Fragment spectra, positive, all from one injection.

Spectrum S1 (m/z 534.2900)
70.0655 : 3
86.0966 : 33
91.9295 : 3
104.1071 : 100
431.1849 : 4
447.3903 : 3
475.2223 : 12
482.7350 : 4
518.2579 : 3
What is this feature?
Fragments with one fitting formula: 104.1071 C5H14NO+, 86.0966 C5H12N+. Commonly read as 104.1071 (choline), 86.0966 (leucine or isoleucine immonium), though other structures fit. tR 6.2 min.

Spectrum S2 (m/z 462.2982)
67.0546 : 11 = C5H7+
67.9371 : 5
69.0703 : 10 = C5H9+
70.0655 : 11 = C4H8N+
81.0700 : 24 = C6H9+
84.0809 : 8 = C5H10N+
93.0702 : 10 = C7H9+
95.0856 : 23 = C7H11+
98.9840 : 8 = H4O4P+
107.0858 : 6 = C8H11+
121.1013 : 10 = C9H13+
151.1483 : 6 = C11H19+
172.1743 : 5
178.1590 : 6 = C12H20N+
247.2438 : 6
290.2842 : 79 = C20H36N+
298.0385 : 5
308.2951 : 100 = C20H38NO+
309.2986 : 6
388.2621 : 11 = C20H39NO4P+ (C3H6O2 lost)
444.2888 : 55 = C23H43NO5P+ (H2O lost)
462.2966 : 36 = C23H45NO6P+ (precursor)
Which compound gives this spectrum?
Likely the lipid LPE O-18:3 (C23H44NO6P, [M+H]+). tR 6.2 min.

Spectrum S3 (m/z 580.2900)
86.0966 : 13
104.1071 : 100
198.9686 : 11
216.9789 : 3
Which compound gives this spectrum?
Fragments with one fitting formula: 104.1071 C5H14NO+, 86.0966 C5H12N+. Commonly read as 104.1071 (choline), though other structures fit. tR 6.2 min.

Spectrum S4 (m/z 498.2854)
57.0704 : 14 = C4H9+
60.0448 : 10 = C2H6NO+
69.0701 : 4
71.0859 : 13 = C5H11+
81.0701 : 8 = C6H9+
83.0859 : 4
85.1012 : 4 = C6H13+
86.0967 : 8 = C5H12N+
88.0395 : 61 = C3H6NO2+
95.0855 : 9 = C7H11+
98.9844 : 9 = H4O4P+
104.1073 : 4
106.0500 : 28 = C3H8NO3+
109.1014 : 8 = C8H13+
155.0105 : 32 = C3H8O5P+
167.9798 : 7
184.0730 : 26 = C5H15NO4P+
185.0770 : 8
313.2737 : 100 = C19H37O3+
313.3108 : 4
314.2776 : 10
393.2424 : 10 = C19H38O6P+
437.2059 : 13
Best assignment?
Tentatively the lipid LPS 16:0 (C22H44NO9P, [M+H]+). A better scan would help confirm this. tR 6.2 min.

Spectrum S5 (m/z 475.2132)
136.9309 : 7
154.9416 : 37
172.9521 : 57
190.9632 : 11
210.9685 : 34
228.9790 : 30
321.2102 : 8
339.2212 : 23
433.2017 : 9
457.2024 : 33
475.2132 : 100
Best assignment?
Losses from the precursor: H2O to 457.2024, C2H2O to 433.2017. tR 6.4 min.

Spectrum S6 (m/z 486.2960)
99.9137 : 7
145.9980 : 9 = C2H6NNaO3P+
176.9929 : 44 = C3H7NaO5P+
202.8677 : 7
315.7834 : 7
443.2539 : 100 = C21H41NaO6P+ (C2H5N lost)
486.2968 : 12 = C23H46NNaO6P+ (precursor)
Which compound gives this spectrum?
Likely the lipid LPE O-18:2 (C23H46NO6P, [M+Na]+). tR 6.5 min.

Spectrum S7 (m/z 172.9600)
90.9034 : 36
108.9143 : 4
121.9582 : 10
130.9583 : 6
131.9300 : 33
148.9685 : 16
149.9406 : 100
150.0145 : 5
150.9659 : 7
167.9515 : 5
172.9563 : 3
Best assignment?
Reads as inorganic or metal-containing ion. tR 6.1 min.

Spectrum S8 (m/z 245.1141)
55.0548 : 2 = C4H7+
57.0704 : 27 = C4H9+
59.9907 : 9 = CH2NS+
84.9599 : 4
89.0418 : 2 = C4H9S+
113.9490 : 2
116.0530 : 42 = C5H10NS+
172.1159 : 25 = C9H18NS+ (C2H3NS lost)
189.0523 : 4 = C7H13N2S2+ (C4H8 lost)
194.9032 : 2
204.0879 : 13 = C9H18NS2+ (C2H3N lost)
207.1239 : 2
222.8995 : 2
240.9108 : 3
245.1145 : 100 = C11H21N2S2+ (precursor)
Best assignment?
Best ion formula, uncertain: C11H21N2S2+. tR 6.1 min.

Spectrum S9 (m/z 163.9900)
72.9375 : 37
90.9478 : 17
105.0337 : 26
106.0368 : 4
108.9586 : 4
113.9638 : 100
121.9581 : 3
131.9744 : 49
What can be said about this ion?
Reads as inorganic or metal-containing ion. tR 6.4 min.

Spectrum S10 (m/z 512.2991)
57.0703 : 12 = C4H9+
60.0448 : 11 = C2H6NO+
70.9147 : 5
71.0861 : 9 = C5H11+
86.0967 : 7 = C5H12N+
88.0395 : 71 = C3H6NO2+
95.0856 : 13 = C7H11+
98.9845 : 15 = H4O4P+
104.1072 : 7 = C5H14NO+
106.0500 : 46 = C3H8NO3+
155.0109 : 50 = C3H8O5P+
306.9842 : 7
327.2890 : 100 = C20H39O3+
328.2943 : 7
340.8758 : 7
358.8223 : 7
What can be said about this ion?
Tentatively the lipid LPS 17:0 (C23H46NO9P, [M+H]+). tR 6.5 min.

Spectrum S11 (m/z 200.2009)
57.0704 : 7 = C4H9+
69.0702 : 2 = C5H9+
71.0859 : 3 = C5H11+
74.0604 : 5 = C3H8NO+
74.0967 : 2 = C4H12N+
83.0857 : 1 = C6H11+
85.1010 : 1 = C6H13+
88.0759 : 16 = C4H10NO+
100.0756 : 1 = C5H10NO+
102.0915 : 11 = C5H12NO+ (C7H14 lost)
116.1072 : 4 = C6H14NO+ (C6H12 lost)
130.1225 : 1
200.2012 : 100 = C12H26NO+ (precursor)
What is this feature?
Likely Dodecanamide, CCCCCCCCCCCC(N)=O or a close isomer (C12H25NO, [M+H]+). Likely class: Fatty Acyls. tR 6.0 min.
Chance of each structure for C12H25NO [M+H]+: 0.76 Dodecanamide, CCCCCCCCCCCC(N)=O; 0.24 not listed

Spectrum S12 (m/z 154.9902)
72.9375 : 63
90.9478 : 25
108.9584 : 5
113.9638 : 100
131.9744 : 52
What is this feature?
Reads as inorganic or metal-containing ion. tR 6.2 min.

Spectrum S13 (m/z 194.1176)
58.0657 : 23 = C3H8N+
84.9600 : 4
107.0490 : 2
135.0442 : 69 = C8H7O2+ (C3H9N lost)
188.9242 : 4
194.1178 : 100 = C11H16NO2+ (precursor)
Which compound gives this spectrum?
Tentatively (4-carboxyphenyl)methyl-trimethylazanium, C[N+](C)(C)Cc1ccc(C(=O)O)cc1 (C11H16NO2, [M]+). tR 6.1 min.
Chance of each structure for C11H16NO2 [M]+: 0.57 (4-carboxyphenyl)methyl-trimethylazanium, C[N+](C)(C)Cc1ccc(C(=O)O)cc1; 0.06 (3-carboxyphenyl)methyl-trimethylazanium, C[N+](C)(C)Cc1cccc(C(=O)O)c1; 0.37 not listed

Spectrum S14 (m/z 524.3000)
55.0549 : 8 = C4H7+
57.0704 : 5 = C4H9+
60.0813 : 7 = C3H10N+
67.0548 : 6 = C5H7+
69.0703 : 11 = C5H9+
70.0653 : 6 = C4H8N+
83.0856 : 6 = C6H11+
86.0967 : 38 = C5H12N+
88.0398 : 8 = C3H6NO2+
91.9281 : 8
95.0856 : 11 = C7H11+
104.1071 : 73 = C5H14NO+
107.0858 : 6 = C8H11+
184.0737 : 46 = C5H15NO4P+
339.2903 : 100 = C21H39O3+
340.2945 : 7
343.1946 : 33
465.9125 : 6
498.7782 : 6
What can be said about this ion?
Best ion formula, uncertain: C24H47NO9P+. Likely class: Glycerophospholipids. tR 6.2 min.

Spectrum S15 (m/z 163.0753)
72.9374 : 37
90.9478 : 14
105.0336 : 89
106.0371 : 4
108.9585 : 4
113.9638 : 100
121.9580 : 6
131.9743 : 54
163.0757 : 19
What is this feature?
The ion is C10H11O2+. Much of the strong signal is not assigned to this ion. tR 6.6 min.

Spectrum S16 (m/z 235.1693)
57.0704 : 17 = C4H9+ (piece *C(C)(C)C)
84.9599 : 2
179.1068 : 28 = C11H15O2+ (piece *c1cc(C=O)cc(C(C)(C)C)c1O)
235.1696 : 100 = C15H23O2+ (precursor)
Best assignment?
[M+H]+ of C15H22O2, probably 3,5-Ditert-butyl-4-hydroxybenzaldehyde, CC(C)(C)c1cc(C=O)cc(C(C)(C)C)c1O. tR 6.3 min.
Chance of each structure for C15H22O2 [M+H]+: 0.88 3,5-Ditert-butyl-4-hydroxybenzaldehyde, CC(C)(C)c1cc(C=O)cc(C(C)(C)C)c1O; 0.06 3,5-Di-tert-butylsalicylaldehyde, CC(C)(C)c1cc(C=O)c(O)c(C(C)(C)C)c1; 0.06 not listed

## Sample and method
Organism or sample type: Mus musculus
Instrument: Q Exactive
Method: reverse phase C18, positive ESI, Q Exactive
Extract: methanol-water (1:1)
Dataset: ABX 3D Mouse Plates 1-16
Repository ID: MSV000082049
